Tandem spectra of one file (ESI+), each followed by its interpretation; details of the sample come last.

{"spectrum": "F1", "precursorMz": 263.1281, "data": [[83.0496, 1.000, "C5H7O+ loss of C10H12O3"], [95.0122, 0.260, "C5H3O2+ loss of C10H16O2"], [135.0787, 0.184, "C9H11O+ loss of C6H8O3"], [133.0641, 0.177, "C9H9O+ loss of C6H10O3"], [147.0780, 0.168], [105.0708, 0.164, "C8H9+ loss of C7H10O4"], [119.0852, 0.121, "C9H11+ loss of C6H8O4"], [97.0288, 0.120, "C5H5O2+ loss of C10H14O2"], [163.0770, 0.088], [167.0695, 0.072, "C9H11O3+ loss of C6H8O"], [79.0526, 0.071, "C6H7+ loss of C9H12O4"], [91.0537, 0.069, "C7H7+ loss of C8H12O4"], [95.0465, 0.068], [81.0361, 0.064], [107.0860, 0.063, "C8H11+ loss of C7H8O4"], [129.0719, 0.057], [199.1144, 0.055], [93.0712, 0.055, "C7H9+ loss of C8H10O4"], [109.1003, 0.053, "C8H13+ loss of C7H6O4"], [121.1054, 0.053], [146.0728, 0.053], [99.0417, 0.049], [134.0635, 0.049], [107.0493, 0.047, "C7H7O+ loss of C8H12O3"], [159.0796, 0.047, "C11H11O+ loss of C4H8O3"], [131.0823, 0.045], [117.0700, 0.043, "C9H9+ loss of C6H10O4"], [243.0995, 0.042]]}
Likely formula C15H18O4 ([M+H]+, ion C15H19O4+). Confidence 0.72. It comes off at 675 s.

{"spectrum": "F2", "precursorMz": 288.2901, "data": [[106.0859, 1.000, "C4H12NO2+ loss of C13H26"], [288.2891, 0.758, "C17H38NO2+ precursor"], [88.0755, 0.451, "C4H10NO+"], [70.0640, 0.220, "C4H8N+"], [81.0695, 0.140, "C6H9+"], [131.0880, 0.132], [83.0509, 0.122], [79.0521, 0.096], [107.0900, 0.093], [125.0579, 0.090], [71.0865, 0.080, "C5H11+"], [124.0880, 0.066], [145.0987, 0.061], [85.1017, 0.059, "C6H13+"], [137.0941, 0.059], [93.0720, 0.058], [133.0992, 0.058], [123.0382, 0.056], [97.0948, 0.056], [175.1520, 0.054], [270.2753, 0.054], [91.0510, 0.052], [95.0862, 0.050, "C7H11+ loss of C10H27NO2"], [147.1164, 0.050], [84.0500, 0.049], [85.0655, 0.049, "C5H9O+"], [119.0850, 0.049], [268.0582, 0.047]]}
Best ion formula, uncertain: C17H38NO2+. Confidence 0.84. It comes off at 677 s.
Candidates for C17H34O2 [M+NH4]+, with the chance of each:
- Methyl hexadecanoate, CCCCCCCCCCCCCCCC(=O)OC, p=0.26
- FA 17:0, CCCCCCCCCCCCCCCCC(=O)O, p=0.05
- other, p=0.69

{"spectrum": "F3", "precursorMz": 333.2080, "data": [[83.0490, 1.000, "C5H7O+"], [95.0492, 0.715, "C6H7O+"], [219.0411, 0.619], [173.0358, 0.260], [191.1455, 0.256], [133.0989, 0.224], [219.1352, 0.209], [119.0857, 0.204, "C9H11+"], [67.0531, 0.192, "C5H7+"], [333.2113, 0.166], [221.0378, 0.159], [175.1520, 0.130], [220.0430, 0.122], [201.0302, 0.107], [175.0305, 0.106], [95.0867, 0.102, "C7H11+"], [203.1372, 0.083], [151.0721, 0.082], [81.0687, 0.079, "C6H9+"], [135.0793, 0.074, "C9H11O+ loss of C11H18O3"], [149.0944, 0.064, "C10H13O+ loss of C10H16O3"], [220.1402, 0.062], [176.1534, 0.058], [121.1014, 0.055, "C9H13+"], [193.1559, 0.054], [147.1149, 0.048, "C11H15+ loss of C9H14O4"], [209.1504, 0.048], [123.0444, 0.047, "C7H7O2+"]]}
Best ion formula, uncertain: C20H29O4+. Likely class: Prenol lipids. Confidence 0.87. It comes off at 685 s.
Candidates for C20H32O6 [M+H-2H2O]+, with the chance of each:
- Desacetylcolforsin, C=CC1(C)CC(=O)C2(O)C(C)(O1)C(O)C(O)C1C(C)(C)CCC(O)C12C, p=0.30
- other, p=0.70

{"spectrum": "F4", "precursorMz": 315.1977, "data": [[83.0485, 1.000, "C5H7O+"], [219.0411, 0.622], [173.0372, 0.441], [95.0499, 0.356, "C6H7O+"], [203.1417, 0.174, "C14H19O+ loss of C6H8O2"], [201.0307, 0.149], [113.0129, 0.128], [67.0535, 0.123, "C5H7+"], [79.0536, 0.104, "C6H7+"], [219.1395, 0.089, "C14H19O2+ loss of C6H8O"], [123.0451, 0.088, "C7H7O2+ loss of C13H20O"], [145.0692, 0.076], [191.1427, 0.076, "C13H19O+ loss of C7H8O2"], [220.0472, 0.076], [297.1869, 0.073, "C20H25O2+ loss of H2O"], [141.0077, 0.073], [99.0775, 0.067], [201.1268, 0.066, "C14H17O+ loss of C6H10O2"], [175.1129, 0.065, "C12H15O+ loss of C8H12O2"], [95.0854, 0.063, "C7H11+"], [174.0423, 0.057], [229.1181, 0.056], [81.0686, 0.056, "C6H9+"], [119.0829, 0.056], [192.1445, 0.053], [204.1554, 0.048], [174.1211, 0.046], [219.1801, 0.045]]}
Best ion formula, uncertain: C20H27O3+. May be an in-source fragment. Confidence 0.51. It comes off at 686 s.

{"spectrum": "F5", "precursorMz": 821.4756, "data": [[375.2168, 1.000, "C22H31O5+"], [315.1935, 0.553, "C20H27O3+"], [175.1482, 0.506, "C13H19+"], [393.2241, 0.466], [333.2079, 0.450, "C20H29O4+"], [193.1593, 0.333, "C13H21O+"], [297.1790, 0.246], [347.2173, 0.236], [376.2181, 0.227], [251.1650, 0.197, "C15H23O3+"], [316.2044, 0.190], [203.1404, 0.167], [287.1991, 0.167, "C19H27O2+"], [219.1381, 0.156, "C14H19O2+"], [119.0850, 0.146, "C9H11+"], [357.2090, 0.136, "C15H33O9+"], [269.1859, 0.112], [263.1623, 0.111, "C16H23O3+"], [334.2127, 0.096], [113.0974, 0.095, "C7H13O+"], [394.2320, 0.094], [310.1640, 0.088], [279.1614, 0.086], [288.2046, 0.078], [220.1474, 0.074], [95.0473, 0.068], [525.7229, 0.067], [310.2016, 0.062]]}
Best ion formula, uncertain: C44H69O14+. Confidence 0.83. It comes off at 688 s.
Candidates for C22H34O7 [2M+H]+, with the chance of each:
- Forskolin, C=CC1(C)CC(=O)C2(O)C(C)(O1)C(OC(C)=O)C(O)C1C(C)(C)CCC(O)C12C, p=0.30
- Isoforskolin, C=CC1(C)CC(=O)C2(O)C(C)(O1)C(O)C(OC(C)=O)C1C(C)(C)CCC(O)C12C, p=0.12
- C=CC1(C)CC(=O)C2(O)C3(C)C(O)CCC(C)(C)C3C(O)C(O)(C(C)=O)C2(C)O1, p=0.07
- other, p=0.51

{"spectrum": "F6", "precursorMz": 467.2206, "data": [[83.0497, 1.000, "C5H7O+"], [181.1227, 0.403, "C11H17O2+"], [340.1862, 0.397], [242.1178, 0.289, "C15H16NO2+"], [467.2154, 0.192, "C26H31N2O6+ precursor"], [369.1438, 0.154, "C20H21N2O5+ loss of C6H10O"], [84.0527, 0.112], [341.1942, 0.098], [323.1765, 0.083], [423.2270, 0.082, "C25H31N2O4+ loss of CO2"], [439.2252, 0.082, "C25H31N2O5+ loss of CO"], [424.2263, 0.081], [370.1492, 0.072], [322.1869, 0.071], [282.1172, 0.060], [307.1487, 0.058, "C24H19+ loss of C2H12N2O6"], [339.1837, 0.058, "C24H23N2+ loss of C2H8O6"], [281.1060, 0.055], [338.1743, 0.053, "C21H24NO3+ loss of C5H7NO3"], [135.1176, 0.052, "C10H15+"], [305.2171, 0.046], [243.1286, 0.046], [236.1224, 0.045], [125.0591, 0.043, "C7H9O2+"], [183.1239, 0.043], [380.1821, 0.043, "C23H26NO4+ loss of C3H5NO2"], [126.0512, 0.041], [139.1065, 0.040]]}
Best ion formula, uncertain: C26H31N2O6+. Confidence 0.62. It comes off at 696 s.
Candidates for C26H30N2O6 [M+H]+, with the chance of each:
- COc1ccc(C2C(C(=O)N3CCC4(CC3)OCCO4)CC(=O)N2c2ccc(OC)cc2)cc1, p=0.17
- other, p=0.83

{"spectrum": "F7", "precursorMz": 261.1152, "data": [[83.0487, 1.000, "C5H7O+ loss of C10H10O3"], [95.0127, 0.619, "C5H3O2+ loss of C10H14O2"], [151.0750, 0.295, "C9H11O2+ loss of C6H6O2"], [95.0876, 0.187], [105.0682, 0.182, "C8H9+ loss of C7H8O4"], [133.0621, 0.182], [161.0581, 0.106, "C10H9O2+ loss of C5H8O2"], [123.0813, 0.100, "C8H11O+ loss of C7H6O3"], [95.0453, 0.088], [175.0747, 0.071, "C11H11O2+ loss of C4H6O2"], [189.0567, 0.062], [147.0835, 0.057], [169.1007, 0.056, "C13H13+ loss of C2H4O4"], [182.0704, 0.053], [197.0940, 0.050, "C14H13O+ loss of CH2O2 + H2O"], [123.0446, 0.050, "C7H7O2+ loss of C8H10O2"], [146.0709, 0.046], [69.0324, 0.045, "C4H5O+ loss of C11H12O3"], [116.0605, 0.045], [121.0292, 0.045, "C7H5O2+ loss of C8H12O2"], [187.1064, 0.044]]}
Likely formula C15H16O4 ([M+H]+, ion C15H17O4+). Confidence 0.82. It comes off at 701 s.

{"spectrum": "F8", "precursorMz": 261.1124, "data": [[83.0485, 1.000, "C5H7O+ loss of C10H10O3"], [95.0125, 0.882, "C5H3O2+ loss of C10H14O2"], [95.0857, 0.262, "C7H11+ loss of C8H6O4"], [133.0645, 0.199, "C9H9O+ loss of C6H8O3"], [151.0759, 0.195, "C9H11O2+ loss of C6H6O2"], [189.0529, 0.149, "C11H9O3+ loss of C4H8O"], [97.0283, 0.125, "C5H5O2+ loss of C10H12O2"], [105.0696, 0.103, "C8H9+ loss of C7H8O4"], [123.0804, 0.079, "C8H11O+ loss of C7H6O3"], [95.0470, 0.052], [95.1164, 0.051], [119.0818, 0.051], [133.1237, 0.048], [149.0979, 0.046], [131.0845, 0.044, "C10H11+ loss of C5H6O4"], [175.0748, 0.044, "C11H11O2+ loss of C4H6O2"], [141.0915, 0.042, "C8H13O2+ loss of C7H4O2"], [146.0741, 0.042], [243.1076, 0.041]]}
Best ion formula, uncertain: C15H17O4+. Confidence 0.80. It comes off at 701 s.
Candidates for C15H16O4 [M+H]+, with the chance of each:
- 1-(furan-3-yl)-4,8-dimethylnona-4,7-diene-1,3,6-trione, CC(C)=CC(=O)C=C(C)C(=O)CC(=O)c1ccoc1, p=0.14
- other, p=0.86

{"spectrum": "F9", "precursorMz": 265.1442, "data": [[83.0500, 1.000, "C5H7O+ loss of C10H14O3"], [95.0136, 0.787, "C5H3O2+ loss of C10H18O2"], [151.0750, 0.410, "C9H11O2+ loss of C6H10O2"], [133.0698, 0.243], [81.0328, 0.208, "C5H5O+ loss of C10H16O3"], [107.0856, 0.185, "C8H11+ loss of C7H10O4"], [93.0674, 0.184], [97.0287, 0.177, "C5H5O2+ loss of C10H16O2"], [125.0579, 0.176, "C7H9O2+ loss of C8H12O2"], [105.0695, 0.173, "C8H9+ loss of C7H12O4"], [165.0933, 0.171], [147.0816, 0.160, "C10H11O+ loss of C5H10O3"], [75.0449, 0.148, "C3H7O2+ loss of C12H14O2"], [81.0709, 0.140, "C6H9+ loss of C9H12O4"], [79.0517, 0.138], [95.0800, 0.137], [163.0785, 0.129], [231.1442, 0.126], [167.0722, 0.125], [109.0652, 0.119, "C7H9O+ loss of C8H12O3"], [107.0497, 0.115, "C7H7O+ loss of C8H14O3"], [96.0158, 0.106], [175.0747, 0.106, "C11H11O2+ loss of C4H10O2"], [149.0647, 0.092], [85.0607, 0.090], [131.0837, 0.090, "C10H11+ loss of C5H10O4"], [135.0744, 0.088], [121.1006, 0.087, "C9H13+ loss of C6H8O4"]]}
Likely formula C15H20O4 ([M+H]+, ion C15H21O4+). Confidence 0.81. It comes off at 716 s.

{"spectrum": "F10", "precursorMz": 412.2167, "data": [[83.0492, 1.000, "C5H7O+"], [268.1330, 0.254, "C17H18NO2+ loss of C7H12O3"], [314.1368, 0.197, "C18H20NO4+ loss of C6H10O"], [266.1544, 0.141, "C18H20NO+ loss of C6H10O4"], [181.1226, 0.084, "C11H17O2+"], [292.1317, 0.059, "C19H18NO2+ loss of C5H12O3"], [366.2034, 0.054, "C23H28NO3+ loss of CH2O2"], [315.1396, 0.053], [84.0533, 0.053]]}
Best ion formula, uncertain: C24H30NO5+. Confidence 0.53. It comes off at 717 s.

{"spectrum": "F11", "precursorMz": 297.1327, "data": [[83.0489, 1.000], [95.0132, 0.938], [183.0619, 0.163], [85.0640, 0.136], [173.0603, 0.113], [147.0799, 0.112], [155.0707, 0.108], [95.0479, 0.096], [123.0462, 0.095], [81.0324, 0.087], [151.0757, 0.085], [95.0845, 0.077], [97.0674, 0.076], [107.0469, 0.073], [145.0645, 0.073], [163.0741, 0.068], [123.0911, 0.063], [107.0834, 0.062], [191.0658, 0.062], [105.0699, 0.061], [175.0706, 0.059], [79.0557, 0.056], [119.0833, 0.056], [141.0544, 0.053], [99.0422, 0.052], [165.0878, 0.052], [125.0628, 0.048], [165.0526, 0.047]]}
Low-mass fragments fit 105.0699 C8H9+, 95.0132 C5H3O2+. Ranked ion formulas (unconfirmed): C13H22NaO6+ (score 0.13, explains 89%). It comes off at 717 s.

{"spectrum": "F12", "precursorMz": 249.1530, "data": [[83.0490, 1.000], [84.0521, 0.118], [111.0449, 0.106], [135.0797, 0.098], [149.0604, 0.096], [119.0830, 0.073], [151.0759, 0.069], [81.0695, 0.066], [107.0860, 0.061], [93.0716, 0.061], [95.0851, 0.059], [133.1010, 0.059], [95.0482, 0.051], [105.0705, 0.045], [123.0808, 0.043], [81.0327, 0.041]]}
Ranked ion formulas (unconfirmed): C12H25O3S+ (score 0.21, explains 68%). It comes off at 726 s.

{"spectrum": "F13", "precursorMz": 249.1497, "data": [[83.0490, 1.000, "C5H7O+ loss of C10H14O2"], [135.0799, 0.119, "C9H11O+ loss of C6H10O2"], [84.0513, 0.104], [111.0456, 0.103], [91.0535, 0.082, "C7H7+ loss of C8H14O3"], [105.0687, 0.078, "C8H9+ loss of C7H12O3"], [121.0650, 0.077, "C8H9O+ loss of C7H12O2"], [95.0503, 0.076, "C6H7O+ loss of C9H14O2"], [147.0789, 0.074, "C10H11O+ loss of C5H10O2"], [149.0614, 0.054], [149.0925, 0.052], [151.0743, 0.051, "C9H11O2+ loss of C6H10O"], [93.0720, 0.048], [119.0822, 0.047], [165.0860, 0.047], [95.0125, 0.042, "C5H3O2+ loss of C10H18O"]]}
Likely formula C15H20O3 ([M+H]+, ion C15H21O3+). Confidence 0.78. It comes off at 727 s.
Candidates, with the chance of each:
- Anthecotuloide, C=C1C(=O)OCC1CC=C(C)CC(=O)C=C(C)C as [M+H]+, p=0.14
- 3,7-dimethyl-2-(3-methylbut-2-enoyl)-5-oxoocta-2,6-dienal, CC(C)=CC(=O)CC(C)=C(C=O)C(=O)C=C(C)C as [M+H]+, p=0.03
- CC=C(C)C(=O)OC1=CC(O)C(C(C)CC)CC1=O as [M+H-H2O]+, p=0.03
- other, p=0.80

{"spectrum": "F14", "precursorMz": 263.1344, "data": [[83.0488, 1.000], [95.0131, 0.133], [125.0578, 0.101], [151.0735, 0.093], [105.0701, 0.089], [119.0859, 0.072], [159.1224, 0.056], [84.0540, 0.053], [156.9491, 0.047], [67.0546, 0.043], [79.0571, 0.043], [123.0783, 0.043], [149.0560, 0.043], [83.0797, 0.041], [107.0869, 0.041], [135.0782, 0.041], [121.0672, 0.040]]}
Low-mass fragments fit 159.1224 C6H15N4O+, 119.0859 C9H11+, 105.0701 C8H9+, 95.0131 C5H3O2+. It comes off at 727 s.

{"spectrum": "F15", "precursorMz": 263.1290, "data": [[83.0491, 1.000, "C5H7O+ loss of C10H12O3"], [95.0120, 0.148, "C5H3O2+ loss of C10H16O2"], [81.0321, 0.134, "C5H5O+ loss of C10H14O3"], [151.0737, 0.108, "C9H11O2+ loss of C6H8O2"], [135.0824, 0.078], [167.0712, 0.073, "C9H11O3+ loss of C6H8O"], [130.1110, 0.060], [119.0851, 0.053, "C9H11+ loss of C6H8O4"], [125.0585, 0.051, "C7H9O2+ loss of C8H10O2"], [107.0854, 0.051, "C8H11+ loss of C7H8O4"], [70.9257, 0.049], [139.8827, 0.049], [105.0720, 0.048], [84.0527, 0.046], [95.0863, 0.045, "C7H11+ loss of C8H8O4"]]}
Likely formula C15H18O4 ([M+H]+, ion C15H19O4+). Confidence 0.77. It comes off at 729 s.

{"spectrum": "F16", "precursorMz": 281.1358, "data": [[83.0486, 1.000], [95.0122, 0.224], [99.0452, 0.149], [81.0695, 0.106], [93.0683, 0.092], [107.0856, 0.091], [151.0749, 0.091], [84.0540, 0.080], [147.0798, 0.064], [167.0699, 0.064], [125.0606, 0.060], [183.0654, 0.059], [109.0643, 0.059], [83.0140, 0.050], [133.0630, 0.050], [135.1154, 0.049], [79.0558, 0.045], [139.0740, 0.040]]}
Low-mass fragments fit 125.0606 C7H9O2+, 107.0856 C8H11+, 99.0452 C5H7O2+. Ranked ion formulas (unconfirmed): C10H21N2O7+ (score 0.43, explains 89%). It comes off at 731 s.

{"spectrum": "F17", "precursorMz": 281.1416, "data": [[83.0488, 1.000, "C5H7O+ loss of C10H14O4"], [95.0119, 0.616, "C5H3O2+ loss of C10H18O3"], [125.0604, 0.294, "C7H9O2+ loss of C8H12O3"], [99.0437, 0.219, "C5H7O2+ loss of C10H14O3"], [81.0692, 0.189, "C6H9+"], [79.0526, 0.159, "C6H7+"], [107.0852, 0.134, "C8H11+ loss of C7H10O5"], [93.0714, 0.120], [123.0789, 0.109, "C8H11O+ loss of C7H10O4"], [109.0661, 0.098], [183.0665, 0.096, "C9H11O4+ loss of C6H10O"], [135.1155, 0.092, "C10H15+ loss of C5H6O5"], [151.0735, 0.081, "C9H11O2+ loss of C6H10O3"], [165.0541, 0.078, "C9H9O3+ loss of C6H12O2"], [95.0445, 0.076], [95.0839, 0.072, "C7H11+ loss of C8H10O5"], [96.0156, 0.072], [167.0687, 0.070, "C9H11O3+ loss of C6H10O2"], [84.0530, 0.069], [97.0649, 0.056, "C6H9O+ loss of C9H12O4"], [107.0489, 0.056, "C7H7O+ loss of C8H14O4"], [137.0576, 0.055], [165.0946, 0.055], [145.0617, 0.054], [67.0525, 0.051, "C5H7+"], [91.0577, 0.049], [111.0787, 0.049, "C7H11O+ loss of C8H10O4"], [123.0473, 0.049]]}
Likely formula C15H20O5 ([M+H]+, ion C15H21O5+). Confidence 0.88. It comes off at 735 s.

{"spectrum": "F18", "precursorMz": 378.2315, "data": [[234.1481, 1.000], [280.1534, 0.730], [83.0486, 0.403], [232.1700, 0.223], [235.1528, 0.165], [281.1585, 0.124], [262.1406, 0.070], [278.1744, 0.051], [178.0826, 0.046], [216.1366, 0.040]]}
Precursor loses C6H10O4 to 232.1700. Ranked ion formulas (unconfirmed): C21H32NO5+ (score 0.35, explains 78%). It comes off at 737 s.

{"spectrum": "F19", "precursorMz": 280.1554, "data": [[83.0487, 1.000, "C5H7O+ loss of C10H15NO3"], [234.1508, 0.158], [178.0838, 0.140], [95.0139, 0.136, "C5H3O2+ loss of C10H19NO2"], [83.0132, 0.116, "C4H3O2+ loss of C11H19NO2"], [183.0717, 0.069], [84.0508, 0.064], [95.0480, 0.062, "C6H7O+ loss of C9H15NO3"], [81.0304, 0.059], [133.1052, 0.056], [192.1289, 0.055], [125.0576, 0.050], [99.0418, 0.050], [93.0379, 0.047], [105.0696, 0.046, "C8H9+ loss of C7H13NO4"], [147.0811, 0.046, "C10H11O+ loss of C5H11NO3"], [151.0735, 0.046, "C9H11O2+ loss of C6H11NO2"], [81.0697, 0.044, "C6H9+ loss of C9H13NO4"], [91.0529, 0.043, "C7H7+ loss of C8H15NO4"], [109.0979, 0.043], [161.0996, 0.043]]}
Best ion formula, uncertain: C15H22NO4+. Confidence 0.80. It comes off at 740 s.

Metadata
Listed for the study as a whole: Myoporeae, Eremophila, Bontia daphnoides, Myoporum
Mass spectrometer: micrOTOF-Q II
Sample: material: leaf extract
Dataset: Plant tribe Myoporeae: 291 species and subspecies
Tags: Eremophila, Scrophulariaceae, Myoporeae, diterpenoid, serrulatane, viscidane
